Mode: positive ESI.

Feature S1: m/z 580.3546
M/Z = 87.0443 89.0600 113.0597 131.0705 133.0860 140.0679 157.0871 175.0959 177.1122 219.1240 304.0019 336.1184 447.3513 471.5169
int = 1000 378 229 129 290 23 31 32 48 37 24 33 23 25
Tentative composition C24H54NO14+. Estimated probability 0.66. Elutes at 138 s.
Fragment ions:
- 87.0443 C4H7O2+
- 89.0600 C4H9O2+
- 113.0597 C6H9O2+
- 131.0705 C6H11O3+
- 133.0860 C6H13O3+
- 177.1122 C8H17O4+
Candidates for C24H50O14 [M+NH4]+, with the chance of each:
- OCCOCCOCCOCCOCCOCCOCCOCCOCCOCCOCCOCCOO (20%)
- OCCOCCOCCOCCOCCOCCOOCCOCCOCCOCCOCCOCCO (4%)
- something else (76%)

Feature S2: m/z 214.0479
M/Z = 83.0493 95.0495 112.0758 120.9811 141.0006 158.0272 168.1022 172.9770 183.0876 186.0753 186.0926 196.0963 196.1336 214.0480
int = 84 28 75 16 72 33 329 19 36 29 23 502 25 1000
Low-mass fragments fit 95.0495 C6H7O+, 83.0493 C5H7O+. Elutes at 125 s.

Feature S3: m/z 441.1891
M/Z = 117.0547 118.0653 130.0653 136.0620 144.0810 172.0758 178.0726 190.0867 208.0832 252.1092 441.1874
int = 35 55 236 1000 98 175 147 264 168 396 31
C21H25N6O5+; most likely C21H24N6O5 as [M+H]+. No structure assigned. Estimated probability 0.71. Elutes at 140 s.
Fragment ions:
- 118.0653 C8H8N+
- 130.0653 C9H8N+
- 136.0620 C5H6N5+
- 144.0810 C10H10N+
- 172.0758 C11H10NO+
- 178.0726 C7H8N5O+
- 190.0867 C11H12NO2+
- 208.0832 C8H10N5O2+
- 252.1092 C10H14N5O3+ (loss of C11H11NO2)
- 441.1874 C21H25N6O5+ precursor

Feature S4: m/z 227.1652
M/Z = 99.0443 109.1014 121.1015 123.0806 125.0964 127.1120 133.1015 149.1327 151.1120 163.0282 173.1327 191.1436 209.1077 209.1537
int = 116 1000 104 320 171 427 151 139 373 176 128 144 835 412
C13H23O3+; most likely C13H22O3 as [M+H]+. No structure assigned. Estimated probability 0.89. Elutes at 152 s.
Fragment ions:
- 99.0443 C5H7O2+ (loss of C8H16O)
- 109.1014 C8H13+ (loss of C5H10O3)
- 121.1015 C9H13+ (loss of C4H10O3)
- 123.0806 C8H11O+ (loss of C5H12O2)
- 125.0964 C8H13O+ (loss of C5H10O2)
- 127.1120 C8H15O+ (loss of C5H8O2)
- 133.1015 C10H13+ (loss of C3H10O3)
- 149.1327 C11H17+ (loss of C2H6O3)
- 151.1120 C10H15O+ (loss of C3H8O2)
- 173.1327 C13H17+ (loss of 3 H2O)
- 191.1436 C13H19O+ (loss of 2 H2O)
- 209.1537 C13H21O2+ (loss of H2O)

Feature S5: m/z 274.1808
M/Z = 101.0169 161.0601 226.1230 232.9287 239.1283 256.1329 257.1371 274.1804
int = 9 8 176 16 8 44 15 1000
Tentative composition C17H24NO2+. Estimated probability 0.51. Elutes at 158 s.
Fragment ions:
- 161.0601 C10H9O2+ (loss of C7H15N)
- 226.1230 C15H16NO+ (loss of C2H8O)
- 274.1804 C17H24NO2+ precursor

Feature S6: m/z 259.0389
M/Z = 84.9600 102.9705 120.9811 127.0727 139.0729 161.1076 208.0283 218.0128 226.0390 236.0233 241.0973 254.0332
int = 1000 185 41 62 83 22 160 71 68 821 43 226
Likely calcium adduct ion: CaC11H11N2O3+. Estimated probability 0.64. Elutes at 130 s.

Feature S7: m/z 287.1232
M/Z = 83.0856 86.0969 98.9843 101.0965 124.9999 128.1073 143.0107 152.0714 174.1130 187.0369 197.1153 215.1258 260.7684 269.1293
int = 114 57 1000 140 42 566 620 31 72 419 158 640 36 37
Low-mass fragments fit 174.1130 C8H16NO3+, 128.1073 C7H14NO+, 101.0965 C6H13O+, 86.0969 C5H12N+, 83.0856 C6H11+. Elutes at 146 s.

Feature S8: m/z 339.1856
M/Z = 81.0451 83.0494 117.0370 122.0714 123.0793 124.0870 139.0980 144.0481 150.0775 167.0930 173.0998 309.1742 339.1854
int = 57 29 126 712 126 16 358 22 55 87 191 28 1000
Low-mass fragments fit 81.0451 C4H5N2+. Formula candidates: C16H27N4O2S+ (93% of fragment height). Elutes at 133 s.

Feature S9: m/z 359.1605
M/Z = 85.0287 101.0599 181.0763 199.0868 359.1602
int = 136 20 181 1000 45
Tentative composition C19H23N2O5+. Estimated probability 0.68. Elutes at 146 s.
Fragment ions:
- 85.0287 C4H5O2+
- 181.0763 C12H9N2+ (loss of C7H14O5)
- 199.0868 C12H11N2O+ (loss of C7H12O4)
- 359.1602 C19H23N2O5+ precursor
Candidates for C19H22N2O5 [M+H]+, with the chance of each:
- CCOC(=O)C(=CNc1cc(OC)ccc1-n1cccc1)C(=O)OCC (12%)
- something else (88%)

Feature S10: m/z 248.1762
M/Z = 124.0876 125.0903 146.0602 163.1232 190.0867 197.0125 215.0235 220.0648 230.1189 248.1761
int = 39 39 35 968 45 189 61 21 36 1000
Low-mass fragments fit 163.1232 C10H15N2+. Formula candidates: C14H22N3O+ (43% of fragment height). Elutes at 155 s.

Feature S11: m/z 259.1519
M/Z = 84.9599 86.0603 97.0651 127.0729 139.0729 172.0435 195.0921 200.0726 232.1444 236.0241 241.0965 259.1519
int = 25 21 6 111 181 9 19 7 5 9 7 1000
Low-mass fragments fit 86.0603 C4H8NO+. Elutes at 127 s.

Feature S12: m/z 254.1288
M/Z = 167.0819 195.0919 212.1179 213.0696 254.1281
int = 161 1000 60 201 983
C15H16N3O+; most likely C15H15N3O as [M+H]+. No structure assigned. Estimated probability 0.73. Elutes at 131 s.
Fragment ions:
- 195.0919 C13H11N2+ (loss of C2H5NO)
- 212.1179 C13H14N3+ (loss of C2H2O)
- 254.1281 C15H16N3O+ precursor

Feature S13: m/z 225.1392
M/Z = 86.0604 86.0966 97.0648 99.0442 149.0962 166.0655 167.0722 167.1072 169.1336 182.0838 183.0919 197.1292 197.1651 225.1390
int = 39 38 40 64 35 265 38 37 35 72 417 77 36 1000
Tentative composition C15H17N2+. The call may need more than this one scan. Estimated probability 0.84. Elutes at 155 s.
Fragment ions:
- 86.0966 C5H12N+ (loss of C10H5N)
- 166.0655 C12H8N+ (loss of C3H9N)
- 182.0838 C12H10N2+•
- 183.0919 C12H11N2+ (loss of C3H6)
- 225.1390 C15H17N2+ precursor

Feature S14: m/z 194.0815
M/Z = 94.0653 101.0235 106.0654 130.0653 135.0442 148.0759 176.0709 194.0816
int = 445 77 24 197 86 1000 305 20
[M+H]+ of C10H11NO3; best candidate, uncertain: 4-Anilino-4-oxobutanoic acid, O=C(O)CCC(=O)Nc1ccccc1. Estimated probability 0.57. Elutes at 159 s.
Fragment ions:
- 94.0653 C6H8N+ (loss of C4H4O3)
- 101.0235 C4H5O3+ (loss of C6H7N)
- 130.0653 C9H8N+ (loss of CH2O2 + H2O)
- 135.0442 C8H7O2+ (loss of C2H5NO)
- 148.0759 C9H10NO+ (loss of CH2O2)
- 176.0709 C10H10NO2+ (loss of H2O)
- 194.0816 C10H12NO3+ precursor
Candidates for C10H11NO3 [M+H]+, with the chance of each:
- 4-Anilino-4-oxobutanoic acid, O=C(O)CCC(=O)Nc1ccccc1 (57%)
- something else (43%)

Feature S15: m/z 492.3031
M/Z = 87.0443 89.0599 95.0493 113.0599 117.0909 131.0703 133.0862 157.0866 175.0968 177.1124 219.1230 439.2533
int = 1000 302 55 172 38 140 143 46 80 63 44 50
Tentatively OCCOCCOCCOCCOCCOOCCOCCOCCOCCOCCO or a related isomer (C20H42O12, [M+NH4]+). Class: Organooxygen compounds. Estimated probability 0.52. Elutes at 127 s.
Fragment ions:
- 87.0443 C4H7O2+
- 89.0599 C4H9O2+
- 95.0493 C6H7O+
- 113.0599 C6H9O2+
- 131.0703 C6H11O3+
- 133.0862 C6H13O3+
- 157.0866 C8H13O3+
- 175.0968 C8H15O4+
- 177.1124 C8H17O4+
- 219.1230 C10H19O5+
- 439.2533 C20H39O10+ (loss of 2 H2O + NH3)
Candidates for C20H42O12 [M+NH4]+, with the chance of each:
- OCCOCCOCCOCCOCCOOCCOCCOCCOCCOCCO (20%)
- something else (80%)

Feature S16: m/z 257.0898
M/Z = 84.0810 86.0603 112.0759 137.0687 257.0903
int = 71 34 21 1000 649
Tentative composition C12H14N2NaO3+. Estimated probability 0.74. Elutes at 155 s.
Fragment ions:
- 84.0810 C5H10N+ (loss of C7H4NNaO3)
- 137.0687 C5H10N2NaO+ (loss of C7H4O2)
- 257.0903 C12H14N2NaO3+ precursor

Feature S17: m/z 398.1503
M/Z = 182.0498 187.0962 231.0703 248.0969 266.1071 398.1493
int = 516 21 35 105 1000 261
[M+H]+ of C16H23N5O5S, probably 2-Methylthioribosyl-trans-zeatin, CSc1nc(NCC=C(C)CO)c2ncn(C3OC(CO)C(O)C3O)c2n1. Estimated probability 0.71. Elutes at 161 s.
Fragment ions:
- 182.0498 C6H8N5S+
- 248.0969 C11H14N5S+ (loss of C5H10O5)
- 266.1071 C11H16N5OS+ (*n1cnc2c(NCC=C(C)CO)nc(SC)nc21)
- 398.1493 C16H24N5O5S+ precursor
Candidates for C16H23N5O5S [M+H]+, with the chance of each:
- 2-Methylthioribosyl-trans-zeatin, CSc1nc(NCC=C(C)CO)c2ncn(C3OC(CO)C(O)C3O)c2n1 (71%)
- something else (29%)

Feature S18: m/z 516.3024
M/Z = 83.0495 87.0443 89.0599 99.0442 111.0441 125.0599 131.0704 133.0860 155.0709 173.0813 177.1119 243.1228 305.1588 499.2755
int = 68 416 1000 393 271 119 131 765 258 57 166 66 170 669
Tentative composition C22H46NO12+. Estimated probability 0.69. Elutes at 132 s.
Fragment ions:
- 83.0495 C5H7O+
- 87.0443 C4H7O2+
- 89.0599 C4H9O2+
- 99.0442 C5H7O2+
- 111.0441 C6H7O2+
- 125.0599 C7H9O2+
- 131.0704 C6H11O3+
- 133.0860 C6H13O3+
- 155.0709 C8H11O3+
- 173.0813 C8H13O4+
- 177.1119 C8H17O4+
- 243.1228 C12H19O5+
- 499.2755 C22H43O12+ (loss of NH3)
Candidates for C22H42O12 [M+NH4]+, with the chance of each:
- OCCOCCOCCOCCOC1COC2C(OCCOCCOCCOCCO)COC12 (28%)
- O=C(CCCCC(=O)OCCOCCOCCOCCO)OCCOCCOCCOCCO (6%)
- OCCOCCOCCOCCOCCOC1COC2C(OCCOCCOCCO)COC12 (in silico) (3%)
- something else (63%)

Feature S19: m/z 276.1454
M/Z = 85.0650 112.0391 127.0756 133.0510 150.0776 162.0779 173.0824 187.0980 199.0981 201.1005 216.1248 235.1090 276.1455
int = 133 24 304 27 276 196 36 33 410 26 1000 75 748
Mass differences fit C2H4O2 to 216.1248. Low-mass fragments fit 127.0756 C7H11O2+, 85.0650 C5H9O+. Elutes at 148 s.

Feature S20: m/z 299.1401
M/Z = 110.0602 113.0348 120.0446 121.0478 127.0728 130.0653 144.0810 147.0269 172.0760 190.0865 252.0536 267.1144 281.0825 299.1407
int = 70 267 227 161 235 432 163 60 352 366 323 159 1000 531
Mass differences fit CH4O to 267.1144. Low-mass fragments fit 144.0810 C10H10N+, 130.0653 C9H8N+, 113.0348 C4H5N2O2+. Often a marker: 130.0653 (indole methylene); isomers are possible. Elutes at 146 s.

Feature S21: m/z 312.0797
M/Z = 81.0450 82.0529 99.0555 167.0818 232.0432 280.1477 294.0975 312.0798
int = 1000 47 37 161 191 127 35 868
Tentative composition C16H14N3O2S+. Estimated probability 0.68. Elutes at 131 s.
Fragment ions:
- 81.0450 C4H5N2+
- 232.0432 C12H10NO2S+ (loss of C4H4N2)
- 312.0798 C16H14N3O2S+ precursor

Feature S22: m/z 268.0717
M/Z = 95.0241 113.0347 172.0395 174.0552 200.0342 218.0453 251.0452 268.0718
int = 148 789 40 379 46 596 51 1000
Tentative composition C14H10N3O3+. Estimated probability 0.51. Elutes at 124 s.
Fragment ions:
- 95.0241 C4H3N2O+ (loss of C10H7NO2)
- 113.0347 C4H5N2O2+ (loss of C10H5NO)
- 172.0395 C10H6NO2+ (loss of C4H4N2O)
- 174.0552 C10H8NO2+ (loss of C4H2N2O)
- 200.0342 C11H6NO3+ (loss of C3H4N2)
- 268.0718 C14H10N3O3+ precursor
Candidates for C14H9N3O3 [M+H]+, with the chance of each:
- N#Cc1cccc2c1CC(OC(=O)c1ncc[nH]1)C2=O (12%)
- something else (88%)

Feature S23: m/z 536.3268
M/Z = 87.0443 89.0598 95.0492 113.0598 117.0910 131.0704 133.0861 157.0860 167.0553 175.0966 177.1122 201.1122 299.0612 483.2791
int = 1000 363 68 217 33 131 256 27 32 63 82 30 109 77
C22H50NO13+; most likely C22H46O13 as [M+NH4]+. No structure assigned. Estimated probability 0.83. Elutes at 133 s.
Fragment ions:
- 87.0443 C4H7O2+
- 89.0598 C4H9O2+
- 95.0492 C6H7O+
- 113.0598 C6H9O2+
- 131.0704 C6H11O3+
- 133.0861 C6H13O3+
- 175.0966 C8H15O4+
- 177.1122 C8H17O4+
- 483.2791 C22H43O11+ (loss of 2 H2O + NH3)

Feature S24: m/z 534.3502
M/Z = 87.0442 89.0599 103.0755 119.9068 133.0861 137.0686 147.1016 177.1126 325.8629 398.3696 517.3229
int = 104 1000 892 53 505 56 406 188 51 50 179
[M+NH4]+ of C23H48O12, probably COCCOCCOCCOCCOCCOCCOCCOCCOCCOCCOCCO. Estimated probability 0.77. Elutes at 155 s.
Fragment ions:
- 87.0442 C4H7O2+
- 89.0599 C4H9O2+
- 103.0755 C5H11O2+ (*CCOCCOC)
- 133.0861 C6H13O3+
- 147.1016 C7H15O3+ (*CCOCCOCCOC)
- 177.1126 C8H17O4+
- 517.3229 C23H49O12+ (loss of NH3)
Candidates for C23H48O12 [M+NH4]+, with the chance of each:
- COCCOCCOCCOCCOCCOCCOCCOCCOCCOCCOCCO (77%)
- something else (23%)

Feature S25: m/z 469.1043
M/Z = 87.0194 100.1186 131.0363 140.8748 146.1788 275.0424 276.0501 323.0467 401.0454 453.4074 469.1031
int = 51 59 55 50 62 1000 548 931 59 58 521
Mass differences fit C6H10O4 to 323.0467. Formula candidates: C21H22N2NaO7S+ (78% of fragment height). Elutes at 158 s.

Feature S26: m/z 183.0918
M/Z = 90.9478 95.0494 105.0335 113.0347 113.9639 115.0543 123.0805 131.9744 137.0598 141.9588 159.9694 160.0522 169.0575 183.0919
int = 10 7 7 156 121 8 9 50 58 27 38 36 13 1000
Tentative composition C12H11N2+. The call may need more than this one scan. Elutes at 140 s.

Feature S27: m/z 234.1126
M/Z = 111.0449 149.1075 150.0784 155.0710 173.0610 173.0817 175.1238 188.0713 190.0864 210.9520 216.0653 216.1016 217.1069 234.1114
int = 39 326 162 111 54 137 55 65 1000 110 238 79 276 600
Tentative composition C13H16NO3+. Elutes at 137 s.

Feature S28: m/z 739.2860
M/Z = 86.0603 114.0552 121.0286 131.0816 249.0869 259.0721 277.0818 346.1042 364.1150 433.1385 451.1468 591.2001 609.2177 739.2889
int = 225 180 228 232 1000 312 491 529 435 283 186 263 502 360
Tentatively Amychelin, O=CN(O)CCCC(NC(=O)C(CO)NC(=O)C(CO)NC(=O)C(CO)NC(=O)C1COC(c2ccccc2O)=N1)C(=O)NC1CCCN(O)C1=O or a related isomer (C30H42N8O14, [M+H]+). Estimated probability 0.52. Elutes at 135 s.
Fragment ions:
- 86.0603 C4H8NO+
- 114.0552 C5H8NO2+
- 121.0286 C7H5O2+
- 131.0816 C5H11N2O2+
- 249.0869 C12H13N2O4+
- 277.0818 C13H13N2O5+
- 591.2001 C20H31N8O13+ (loss of C10H12O)
- 739.2889 C30H43N8O14+ precursor
Candidates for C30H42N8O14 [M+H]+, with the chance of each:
- Amychelin, O=CN(O)CCCC(NC(=O)C(CO)NC(=O)C(CO)NC(=O)C(CO)NC(=O)C1COC(c2ccccc2O)=N1)C(=O)NC1CCCN(O)C1=O (42%)
- something else (58%)

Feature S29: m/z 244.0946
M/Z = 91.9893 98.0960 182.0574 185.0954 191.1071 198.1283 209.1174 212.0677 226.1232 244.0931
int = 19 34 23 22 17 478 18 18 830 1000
Tentative composition C12H15NNaO3+. This ion alone may not settle the call. Elutes at 142 s.

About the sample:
Source: Amycolatopsis
Instrument: Q-Exactive
Preparation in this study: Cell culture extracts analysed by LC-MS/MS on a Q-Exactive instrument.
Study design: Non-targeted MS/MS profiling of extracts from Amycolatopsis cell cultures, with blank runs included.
Material: cell culture extract
Method: Q-Exactive LC-MS/MS
Dataset: Amycolatopsis Extracts
